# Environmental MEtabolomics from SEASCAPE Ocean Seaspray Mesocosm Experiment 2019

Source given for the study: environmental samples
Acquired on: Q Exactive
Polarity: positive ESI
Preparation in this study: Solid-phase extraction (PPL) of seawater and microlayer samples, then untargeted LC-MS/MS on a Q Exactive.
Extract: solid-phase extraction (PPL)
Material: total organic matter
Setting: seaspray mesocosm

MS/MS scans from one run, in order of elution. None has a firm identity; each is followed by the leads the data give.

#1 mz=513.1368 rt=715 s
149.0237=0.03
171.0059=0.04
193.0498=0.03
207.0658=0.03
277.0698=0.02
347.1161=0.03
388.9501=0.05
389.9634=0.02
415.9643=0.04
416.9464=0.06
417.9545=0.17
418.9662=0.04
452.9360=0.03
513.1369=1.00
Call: Ion formula probably C24H26NaO11+.

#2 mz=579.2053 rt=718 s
129.0525=0.11 C4H10NaO3+
149.0237=0.05 C8H5O3+
193.0493=0.05 C10H9O4+
227.0530=1.00 C8H12NaO6+
228.0564=0.06
267.0866=0.04
277.0676=0.04 C12H14NaO6+
281.1020=0.08 C14H17O6+
295.1200=0.03
325.1266=0.42 C14H22NaO7+
326.1338=0.04
365.1211=0.17 C16H22NaO8+
375.1418=0.19 C18H24NaO7+
385.0936=0.05
393.1535=0.06 C20H25O8+ loss of C6H11NaO5
463.1216=0.40 C20H24NaO11+ loss of C6H12O2
464.1237=0.06
491.1644=0.04
Call: Ion C26H36NaO13+, likely [M+Na]+ of C26H36O13; structure open. A better scan would help confirm this.

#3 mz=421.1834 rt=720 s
69.0707=0.06 C5H9+
107.0868=0.02
143.0336=0.04 C6H7O4+
149.0236=0.42 C8H5O3+
189.0553=0.02
193.0499=1.00 C10H9O4+
207.0654=0.04
217.0867=0.07 C13H13O3+
255.0862=0.04 C12H15O6+ loss of C8H15NaO2
261.1126=0.05 C15H17O4+ loss of C5H13NaO4
279.1230=0.02
305.1001=0.21 C14H18NaO6+ loss of C6H12O2
354.2445=0.05
380.1105=0.04
421.1855=0.72 C20H30NaO8+ precursor
Call: Ion C20H30NaO8+, likely [M+Na]+ of C20H30O8; structure open.
Ranked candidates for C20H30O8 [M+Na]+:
0.16 bis[2-(2-ethoxyethoxy)ethyl] benzene-1,2-dicarboxylate, CCOCCOCCOC(=O)c1ccccc1C(=O)OCCOCCOCC
0.09 bis[2-(2-ethoxyethoxy)ethyl] benzene-1,3-dicarboxylate, CCOCCOCCOC(=O)c1cccc(C(=O)OCCOCCOCC)c1
0.08 bis[2-(2-ethoxyethoxy)ethyl] benzene-1,4-dicarboxylate, CCOCCOCCOC(=O)c1ccc(C(=O)OCCOCCOCC)cc1
0.05 bis[1-(1-ethoxyethoxy)ethyl] benzene-1,4-dicarboxylate, CCOC(C)OC(C)OC(=O)c1ccc(C(=O)OC(C)OC(C)OCC)cc1
0.04 bis[2,2-bis(hydroxymethyl)butyl] benzene-1,4-dicarboxylate, CCC(CO)(CO)COC(=O)c1ccc(C(=O)OCC(CC)(CO)CO)cc1
0.58 not listed

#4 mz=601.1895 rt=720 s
84.0153=0.12
91.9231=0.11
172.9316=0.14
193.0501=0.25 C10H9O4+
195.0776=0.21 C12H12NaO+
202.9008=0.14
269.1795=0.13
277.0684=0.44 C12H14NaO6+
295.1196=0.24
347.1093=0.66 C16H20NaO7+
359.0787=0.16 C9H20NaO13+
365.1254=0.21
445.1492=0.20 C23H25O9+ loss of C5H9NaO4
513.1361=1.00 C24H26NaO11+ loss of C4H8O2
514.1544=0.16
Call: Ion C28H34NaO13+, likely [M+Na]+ of C28H34O13; structure open.
Ranked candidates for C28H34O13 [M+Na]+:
0.28 O=C(OCCOCCO)c1ccccc1C(=O)OCCOCCOC(=O)c1ccccc1C(=O)OCCOCCO
0.13 O=C(OCCOCCO)c1ccc(C(=O)OCCOCCOC(=O)c2ccc(C(=O)OCCOCCO)cc2)cc1 (in silico)
0.59 not listed

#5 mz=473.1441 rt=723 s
109.0651=0.03
121.1016=0.03
131.0853=0.02
133.0287=0.04
149.0235=1.00 C8H5O3+
175.0391=0.15 C10H7O3+
193.0497=0.85 C10H9O4+
193.0837=0.02
219.0650=0.06 C12H11O4+
237.0756=0.12 C12H13O5+
263.0908=0.04 C14H15O5+
281.1027=0.15 C14H17O6+ loss of C10H8O4
341.0660=0.68 C18H13O7+ loss of C6H12O3
343.0811=0.03
359.0765=0.52 C18H15O8+ loss of C6H10O2
385.0921=0.86 C20H17O8+ loss of C4H8O2
429.1188=0.42 C22H21O9+ loss of C2H4O
473.1473=0.13 C24H25O10+ precursor
Call: Tentatively O=C1OCCOCCOC(=O)c2cccc(c2)C(=O)OCCOCCOC(=O)c2cccc1c2 or a related isomer (C24H24O10, [M+H]+). Likely class: Carboxylic acids and derivatives.
Ranked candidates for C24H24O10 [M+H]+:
0.30 O=C1OCCOCCOC(=O)c2ccc(cc2)C(=O)OCCOCCOC(=O)c2ccc1cc2
0.10 O=C1OCCOCCOC(=O)c2cccc(c2)C(=O)OCCOCCOC(=O)c2cccc1c2
0.05 O=C1OCCOCCOC(=O)c2ccccc2C(=O)OCCOCCOC(=O)c2ccccc21
0.55 not listed

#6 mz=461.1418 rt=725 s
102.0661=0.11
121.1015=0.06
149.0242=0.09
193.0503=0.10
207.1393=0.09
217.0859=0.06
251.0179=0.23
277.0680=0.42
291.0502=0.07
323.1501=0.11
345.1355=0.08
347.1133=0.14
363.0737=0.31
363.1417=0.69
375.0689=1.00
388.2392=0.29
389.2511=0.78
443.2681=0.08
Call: Small ions: 121.1015 C9H13+, 102.0661 C3H8N3O+. No confident formula. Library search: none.

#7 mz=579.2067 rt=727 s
129.0522=0.11 C4H10NaO3+
149.0236=0.09 C8H5O3+
193.0496=0.07 C10H9O4+
227.0528=1.00 C8H12NaO6+
228.0563=0.09
281.1017=0.13 C14H17O6+
282.1060=0.07
325.1260=0.44 C14H22NaO7+
326.1302=0.07
375.1416=0.19 C18H24NaO7+
376.1451=0.04
385.0921=0.05
386.0965=0.06
393.1536=0.05 C20H25O8+ loss of C6H11NaO5
430.1205=0.05
463.1217=0.24 C20H24NaO11+ loss of C6H12O2
464.1240=0.04
579.2058=0.42 C26H36NaO13+ precursor
Call: Ion C26H36NaO13+, likely [M+Na]+ of C26H36O13; structure open. A better scan would help confirm this.

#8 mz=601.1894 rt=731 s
73.8913=0.07
74.8952=0.07
127.1235=0.08
140.0149=0.07
172.9186=0.07
184.0730=0.13 C9H12O4+•
193.0500=0.12 C10H9O4+
193.9135=0.07
277.0688=0.49 C12H14NaO6+
281.1024=0.13 C14H17O6+
324.8026=0.07
328.2951=0.07
347.1114=0.70 C16H20NaO7+
348.1149=0.18
398.7743=0.08
478.2096=0.08
513.1362=1.00 C24H26NaO11+ loss of C4H8O2
514.1410=0.33
Call: Ion C28H34NaO13+, likely [M+Na]+ of C28H34O13; structure open. A better scan would help confirm this.
Ranked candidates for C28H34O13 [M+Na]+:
0.20 O=C(OCCOCCO)c1ccccc1C(=O)OCCOCCOC(=O)c1ccccc1C(=O)OCCOCCO
0.12 O=C(OCCOCCO)c1ccc(C(=O)OCCOCCOC(=O)c2ccc(C(=O)OCCOCCO)cc2)cc1 (in silico)
0.03 O=C(OCCOCCO)c1cccc(C(=O)OCCOCCOC(=O)c2cccc(C(=O)OCCOCCO)c2)c1 (in silico)
0.65 not listed

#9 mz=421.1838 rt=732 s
69.0698=0.02 C5H9+
99.0079=0.02 C4H3O3+
107.0853=0.02 C8H11+
149.0235=0.40 C8H5O3+
173.0962=0.02 C12H13O+
187.1363=0.02
189.0548=0.07 C11H9O3+
193.0497=0.31 C10H9O4+
201.1282=0.02 C14H17O+
207.0656=0.11 C11H11O4+
217.0864=0.09 C13H13O3+
247.0970=0.02 C14H15O4+ loss of C6H15NaO4
255.0860=0.02 C12H15O6+ loss of C8H15NaO2
261.1116=0.05 C15H17O4+ loss of C5H13NaO4
305.0997=0.28 C14H18NaO6+ loss of C6H12O2
354.2469=0.02
380.1141=0.02
421.1859=1.00 C20H30NaO8+ precursor
Call: Ion C20H30NaO8+, likely [M+Na]+ of C20H30O8; structure open. Likely class: Benzene and substituted derivatives.
Ranked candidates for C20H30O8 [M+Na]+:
0.16 bis[2-(2-ethoxyethoxy)ethyl] benzene-1,2-dicarboxylate, CCOCCOCCOC(=O)c1ccccc1C(=O)OCCOCCOCC
0.09 bis[2-(2-ethoxyethoxy)ethyl] benzene-1,3-dicarboxylate, CCOCCOCCOC(=O)c1cccc(C(=O)OCCOCCOCC)c1
0.08 bis[2-(2-ethoxyethoxy)ethyl] benzene-1,4-dicarboxylate, CCOCCOCCOC(=O)c1ccc(C(=O)OCCOCCOCC)cc1
0.05 bis[1-(1-ethoxyethoxy)ethyl] benzene-1,4-dicarboxylate, CCOC(C)OC(C)OC(=O)c1ccc(C(=O)OC(C)OC(C)OCC)cc1
0.04 bis[2,2-bis(hydroxymethyl)butyl] benzene-1,4-dicarboxylate, CCC(CO)(CO)COC(=O)c1ccc(C(=O)OCC(CC)(CO)CO)cc1
0.58 not listed

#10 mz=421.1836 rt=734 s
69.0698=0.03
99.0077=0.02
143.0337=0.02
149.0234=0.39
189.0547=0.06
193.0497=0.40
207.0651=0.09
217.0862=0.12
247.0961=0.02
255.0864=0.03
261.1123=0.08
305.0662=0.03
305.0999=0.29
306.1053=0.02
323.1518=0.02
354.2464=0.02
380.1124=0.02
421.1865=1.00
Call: Small ions: 143.0337 C6H7O4+, 69.0698 C5H9+. Ranked ion formulas (unconfirmed): C20H30NaO8+ (83% of fragment height). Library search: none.

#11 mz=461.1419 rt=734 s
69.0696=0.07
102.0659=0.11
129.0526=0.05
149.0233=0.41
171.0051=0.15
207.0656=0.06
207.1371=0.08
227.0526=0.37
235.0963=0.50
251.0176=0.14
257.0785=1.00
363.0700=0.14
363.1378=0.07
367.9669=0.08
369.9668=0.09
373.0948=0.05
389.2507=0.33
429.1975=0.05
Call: Small ions: 102.0659 C3H8N3O+, 69.0696 C5H9+. No confident formula. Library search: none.

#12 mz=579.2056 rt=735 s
129.0523=0.11 C4H10NaO3+
140.1075=0.04
149.0232=0.09 C8H5O3+
193.0495=0.10 C10H9O4+
227.0527=1.00 C8H12NaO6+
228.0587=0.03
277.0700=0.03
281.1023=0.19 C14H17O6+
315.1083=0.02
325.1256=0.27 C14H22NaO7+
341.0652=0.05
359.0815=0.03
375.1417=0.19 C18H24NaO7+
385.0923=0.08
429.1182=0.08
463.1209=0.11 C20H24NaO11+ loss of C6H12O2
473.1575=0.04
579.2093=0.22 C26H36NaO13+ precursor
Call: Ion C26H36NaO13+, likely [M+Na]+ of C26H36O13; structure open. A better scan would help confirm this.

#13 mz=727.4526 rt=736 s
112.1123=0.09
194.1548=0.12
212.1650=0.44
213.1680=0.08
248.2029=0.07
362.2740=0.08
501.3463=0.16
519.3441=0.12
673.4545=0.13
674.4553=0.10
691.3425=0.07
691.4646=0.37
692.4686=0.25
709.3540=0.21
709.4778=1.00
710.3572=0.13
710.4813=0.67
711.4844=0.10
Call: Ion formula probably C41H63N2O9+. A better scan would help confirm this.

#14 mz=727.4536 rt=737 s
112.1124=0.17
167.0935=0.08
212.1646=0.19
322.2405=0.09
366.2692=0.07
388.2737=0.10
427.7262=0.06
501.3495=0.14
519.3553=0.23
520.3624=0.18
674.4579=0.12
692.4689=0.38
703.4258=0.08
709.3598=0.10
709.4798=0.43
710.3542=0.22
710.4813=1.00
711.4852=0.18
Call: Ion formula probably C41H63N2O9+. A better scan would help confirm this. Some main peaks are unassigned, so the spectrum may be mixed.

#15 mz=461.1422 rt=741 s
69.0698=0.04 C5H9+
129.0522=0.02 C4H10NaO3+
149.0236=0.23 C8H5O3+
167.0338=0.02 C8H7O4+
171.0056=0.10
197.0429=0.02
207.0654=0.01
227.0531=0.19 C8H12NaO6+
229.0472=0.02
235.0969=0.27 C13H15O4+
236.1002=0.02
257.0789=0.57 C13H14NaO4+
258.0824=0.04
295.1141=0.03
363.1425=0.02
373.0910=0.04 C19H17O8+ loss of C2H9NaO2
389.2513=0.05
461.1423=1.00 C21H26NaO10+ precursor
Call: Ion C21H26NaO10+, likely [M+Na]+ of C21H26O10; structure open.
